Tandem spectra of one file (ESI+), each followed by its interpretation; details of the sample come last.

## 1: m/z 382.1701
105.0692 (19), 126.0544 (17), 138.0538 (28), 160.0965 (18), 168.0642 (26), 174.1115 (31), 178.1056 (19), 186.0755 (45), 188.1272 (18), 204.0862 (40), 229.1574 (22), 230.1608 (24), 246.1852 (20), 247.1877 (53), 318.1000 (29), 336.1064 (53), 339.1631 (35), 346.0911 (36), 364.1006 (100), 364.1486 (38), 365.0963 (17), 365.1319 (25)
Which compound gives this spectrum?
Ion formula probably C15H28NO10+. A better scan would help confirm this. Observed at 63 s.

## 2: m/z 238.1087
124.0748 (1), 135.0105 (1), 160.0675 (2), 178.0855 (35, C10H12NO2+), 192.0642 (2, C10H10NO3+), 192.1005 (2, C11H14NO2+), 206.0445 (1), 206.0790 (2), 210.0748 (1), 210.0923 (1), 220.0592 (2), 220.0954 (5, C12H14NO3+), 220.1322 (2), 238.1060 (100, C12H16NO4+ precursor)
What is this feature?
C12H16NO4+; most likely C12H15NO4 as [M+H]+. No structure assigned. Confidence 0.85. Observed at 64 s.

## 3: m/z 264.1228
130.0855 (1, C6H12NO2+), 144.0649 (18, C6H10NO3+), 190.0707 (3), 190.0861 (1, C11H12NO2+), 192.1021 (1), 202.1229 (1), 204.0658 (1), 204.1019 (1, C12H14NO2+), 214.1071 (1, C10H16NO4+), 218.0464 (1), 218.0818 (2), 218.1187 (1), 220.1338 (1), 232.0973 (1), 232.1174 (3), 236.0926 (1), 246.0401 (1), 246.0744 (3), 246.1104 (5, C14H16NO3+), 246.1489 (2), 247.1096 (1), 264.1213 (100, C14H18NO4+ precursor)
Identity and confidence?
Ion formula probably C14H18NO4+. Confidence 0.81. Observed at 68 s.
Possible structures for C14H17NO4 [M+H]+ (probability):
  2-morpholin-4-yl-4-oxo-4-phenylbutanoic acid, O=C(CC(C(=O)O)N1CCOCC1)c1ccccc1 0.09
  O=C(O)C1CCCN1C(Cc1ccccc1)C(=O)O 0.03
  none of these 0.88

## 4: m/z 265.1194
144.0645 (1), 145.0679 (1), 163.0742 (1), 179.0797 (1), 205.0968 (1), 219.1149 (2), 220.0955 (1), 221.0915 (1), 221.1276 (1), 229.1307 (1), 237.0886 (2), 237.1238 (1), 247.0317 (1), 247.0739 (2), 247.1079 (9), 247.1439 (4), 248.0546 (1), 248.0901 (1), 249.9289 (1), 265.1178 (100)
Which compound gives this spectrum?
Probably not a sample metabolite as such: calcium adduct ion, CaC10H22N2O2Na+. Confidence 0.59. Observed at 71 s.

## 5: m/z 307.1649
162.0906 (5, C10H12NO+), 180.1014 (2, C10H14NO2+), 227.1541 (2), 245.1270 (1), 245.1638 (7, C15H21N2O+), 247.1066 (1), 248.0891 (1), 261.0839 (2), 261.1266 (2), 263.1048 (2), 263.1350 (2), 263.1743 (59, C15H23N2O2+), 275.1385 (1), 279.0966 (1), 279.1322 (1), 289.0815 (4), 289.1177 (13), 289.1531 (2), 290.0968 (2), 307.1648 (100, C16H23N2O4+ precursor)
Annotation?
Ion formula probably C16H23N2O4+. The call may need more than this one scan. Confidence 0.74. Observed at 78 s.

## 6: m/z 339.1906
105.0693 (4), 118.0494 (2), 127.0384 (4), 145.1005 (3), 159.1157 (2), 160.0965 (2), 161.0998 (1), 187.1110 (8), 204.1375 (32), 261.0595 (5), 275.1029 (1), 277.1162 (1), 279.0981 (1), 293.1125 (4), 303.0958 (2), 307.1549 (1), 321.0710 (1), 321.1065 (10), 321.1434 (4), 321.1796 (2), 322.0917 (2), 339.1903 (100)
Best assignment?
By mass alone: 159.1157 C12H15+, 145.1005 C11H13+, 127.0384 C6H7O3+, 118.0494 C4H8NO3+, 105.0693 C8H9+. Observed at 84 s.

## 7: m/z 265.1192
159.0796 (1, C11H11O+), 191.0683 (1), 191.1176 (2, C11H15N2O+), 203.1171 (1, C12H15N2O+), 205.0985 (1), 219.1125 (6, C12H15N2O2+), 220.0964 (1, C12H14NO3+), 221.0906 (1, C11H13N2O3+), 221.1275 (2, C12H17N2O2+), 229.0957 (1, C13H13N2O2+), 233.0920 (1), 237.0917 (1), 237.1231 (4, C12H17N2O3+), 247.0744 (2), 247.1070 (14, C13H15N2O3+), 247.1422 (3), 248.0901 (1, C13H14NO4+), 248.1285 (1), 265.1175 (100, C13H17N2O4+ precursor)
What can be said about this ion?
C13H17N2O4+; most likely C13H16N2O4 as [M+H]+. No structure assigned. Confidence 0.71. Observed at 94 s.

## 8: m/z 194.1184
135.0435 (1, C8H7O2+), 148.0749 (1, C9H10NO+), 152.0693 (1, C8H10NO2+), 166.0855 (1, C9H12NO2+), 176.0338 (1), 176.0701 (1), 176.1060 (1, C11H14NO+), 194.1168 (100, C11H16NO2+ precursor)
Best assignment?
C11H16NO2+; most likely C11H15NO2 as [M+H]+. No structure assigned. Confidence 0.71. Observed at 97 s.
Possible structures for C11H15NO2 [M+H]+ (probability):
  4-(Butylamino)benzoic acid, CCCCNc1ccc(C(=O)O)cc1 0.10
  none of these 0.90

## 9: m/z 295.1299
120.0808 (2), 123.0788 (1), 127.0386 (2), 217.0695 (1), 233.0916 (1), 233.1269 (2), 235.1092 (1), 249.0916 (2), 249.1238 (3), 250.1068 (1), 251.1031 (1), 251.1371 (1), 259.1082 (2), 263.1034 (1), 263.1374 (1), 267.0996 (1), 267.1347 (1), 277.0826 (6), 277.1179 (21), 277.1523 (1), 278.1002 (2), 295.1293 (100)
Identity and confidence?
Losses from the precursor: H2O to 277.1179, 2 H2O to 259.1082, CH2O2 to 249.1238. Ranked ion formulas (unconfirmed): C12H24O6P+, score 0.55. Top candidate: [M+H]+ of C12H23O6P. Under C12H24O6P+: main product ions: 277.1179 C12H22O5P+, 267.1347 C11H24O5P+, 263.1034 C11H20O5P+, 259.1082 C12H20O4P+, 251.1031 C10H20O5P+, 249.1238 C11H22O4P+, 235.1092 C10H20O4P+, 233.0916 C10H18O4P+, 127.0386 C6H7O3+. Observed at 98 s.

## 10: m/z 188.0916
69.0332 (2, C4H5O+), 84.0440 (5, C4H6NO+), 95.1174 (2), 111.0435 (6, C6H7O2+), 114.0543 (6, C5H8NO2+), 126.0545 (4, C6H8NO2+), 128.0699 (26, C6H10NO2+), 129.0538 (10, C6H9O3+), 132.0459 (2), 132.0803 (3), 140.0616 (10), 142.0858 (3, C7H12NO2+), 146.0592 (5), 146.0805 (23, C6H12NO3+), 156.0651 (14, C7H10NO3+), 160.0389 (3), 160.0742 (9), 160.1118 (4), 168.0563 (30), 170.0810 (8, C8H12NO3+), 182.8543 (2), 188.0920 (100, C8H14NO4+ precursor)
Which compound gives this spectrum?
Composition C8H14NO4+; not identified further. Confidence 1.00. Observed at 100 s.

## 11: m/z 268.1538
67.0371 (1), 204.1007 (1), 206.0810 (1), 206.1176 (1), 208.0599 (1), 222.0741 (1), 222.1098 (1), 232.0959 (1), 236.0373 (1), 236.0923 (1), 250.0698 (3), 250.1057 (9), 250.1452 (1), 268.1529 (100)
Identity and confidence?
Ion formula probably C14H22NO4+. The call may need more than this one scan. Observed at 102 s.

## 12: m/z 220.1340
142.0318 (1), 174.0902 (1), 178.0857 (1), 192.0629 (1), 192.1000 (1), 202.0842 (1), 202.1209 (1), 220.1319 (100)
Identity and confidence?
C13H18NO2+; most likely C13H17NO2 as [M+H]+. No structure assigned. Observed at 102 s.

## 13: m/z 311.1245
150.0762 (3, C5H12NO4+), 221.1270 (2, C12H17N2O2+), 237.1227 (2, C12H17N2O3+), 247.1096 (3), 248.0900 (3, C13H14NO4+), 249.1238 (4), 251.1040 (4), 265.0878 (3), 265.1182 (8), 266.1002 (4, C13H16NO5+), 267.1322 (3, C13H19N2O4+), 269.1123 (2, C12H17N2O5+), 275.1016 (4, C14H15N2O4+), 275.1369 (2), 276.0856 (3, C14H14NO5+), 279.0953 (4, C13H15N2O5+), 283.1305 (2), 293.0780 (3), 293.1120 (25, C14H17N2O5+), 293.1556 (12), 294.0959 (6, C14H16NO6+), 311.1234 (100, C14H19N2O6+ precursor)
Annotation?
[M+H]+ of C14H18N2O6; a weak lead is NC(=O)CCC(NC(Cc1ccc(O)cc1)C(=O)O)C(=O)O or something close to it. Confidence 0.53. Observed at 108 s.
Possible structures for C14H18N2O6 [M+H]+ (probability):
  NC(=O)CCC(NC(Cc1ccc(O)cc1)C(=O)O)C(=O)O 0.36
  Glutamyltyrosine, NC(CCC(=O)NC(Cc1ccc(O)cc1)C(=O)O)C(=O)O 0.03
  none of these 0.61

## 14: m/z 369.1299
262.1044 (3), 275.1033 (4), 279.0976 (3), 291.0970 (5, C14H15N2O5+), 305.1130 (7), 306.0955 (5, C15H16NO6+), 307.1261 (7), 308.1104 (3), 309.1075 (6, C14H17N2O6+), 319.0919 (11, C15H15N2O6+), 323.1217 (12, C15H19N2O6+), 324.1057 (4, C15H18NO7+), 325.1408 (4), 333.1061 (14, C16H17N2O6+), 333.1441 (3), 334.0914 (3), 337.1021 (12, C15H17N2O7+), 351.0852 (4), 351.1175 (95, C16H19N2O7+), 351.1568 (12), 352.0999 (7, C16H18NO8+), 369.1287 (100, C16H21N2O8+ precursor)
Best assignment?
C16H21N2O8+; most likely C16H20N2O8 as [M+H]+. No structure assigned. Confidence 0.84. Observed at 112 s.

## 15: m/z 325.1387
220.0952 (1, C12H14NO3+), 234.1114 (1, C13H16NO3+), 251.1019 (1, C12H15N2O4+), 261.1221 (2, C14H17N2O3+), 262.1056 (3, C14H16NO4+), 263.1020 (2, C13H15N2O4+), 263.1363 (2), 265.1191 (2), 279.1006 (4), 279.1332 (6, C14H19N2O4+), 280.1163 (3, C14H18NO5+), 283.0931 (1), 289.0813 (2), 289.1163 (3, C15H17N2O4+), 290.0977 (2), 293.1126 (3, C14H17N2O5+), 307.0927 (7), 307.1283 (22, C15H19N2O5+), 307.1663 (2), 308.1096 (6), 310.1523 (1), 325.1395 (100, C15H21N2O6+ precursor)
Annotation?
C15H21N2O6+; most likely C15H20N2O6 as [M+H]+. No structure assigned. Confidence 0.80. Observed at 115 s.

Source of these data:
Source given for the study: environmental samples
Instrument: LTQ Orbitrap Elite
Sample metadata: material: seawater dissolved organic matter; extract: PPL solid-phase extraction; method: positive mode DDA LC-MS/MS, LTQ Orbitrap Elite; setting: coastal pier, diel sampling
Title: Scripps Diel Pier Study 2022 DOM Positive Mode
Keywords: DOM, Non-targeted LC-MS/MS, marine, diel
